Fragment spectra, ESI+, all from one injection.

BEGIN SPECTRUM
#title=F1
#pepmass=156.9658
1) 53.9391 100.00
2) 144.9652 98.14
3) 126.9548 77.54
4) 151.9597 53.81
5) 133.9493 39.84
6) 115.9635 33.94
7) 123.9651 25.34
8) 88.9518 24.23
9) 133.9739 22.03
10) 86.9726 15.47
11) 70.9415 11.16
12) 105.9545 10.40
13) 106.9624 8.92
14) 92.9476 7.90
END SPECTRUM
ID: Likely inorganic or metal-containing ion. (p = 0.80). Retention 4.6 min.

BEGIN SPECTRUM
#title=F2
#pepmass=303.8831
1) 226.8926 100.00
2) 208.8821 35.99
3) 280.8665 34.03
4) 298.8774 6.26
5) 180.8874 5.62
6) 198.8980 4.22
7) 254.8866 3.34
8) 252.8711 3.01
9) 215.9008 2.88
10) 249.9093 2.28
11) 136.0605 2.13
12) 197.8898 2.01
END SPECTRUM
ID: Likely inorganic or metal-containing ion. (p = 0.80). Retention 4.6 min.

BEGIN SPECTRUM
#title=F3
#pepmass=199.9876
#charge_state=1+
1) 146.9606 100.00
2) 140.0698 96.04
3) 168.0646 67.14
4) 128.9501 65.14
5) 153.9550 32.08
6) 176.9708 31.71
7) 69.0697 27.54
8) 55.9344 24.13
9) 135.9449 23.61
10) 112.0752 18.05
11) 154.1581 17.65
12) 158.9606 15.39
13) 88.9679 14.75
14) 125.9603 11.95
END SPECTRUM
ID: Likely inorganic or metal-containing ion. (p = 0.80). Retention 4.6 min.

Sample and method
Source given for the study: environmental samples
Run details: method: laboratory 16; extract: PPL solid-phase extraction; material: algae extract
Project: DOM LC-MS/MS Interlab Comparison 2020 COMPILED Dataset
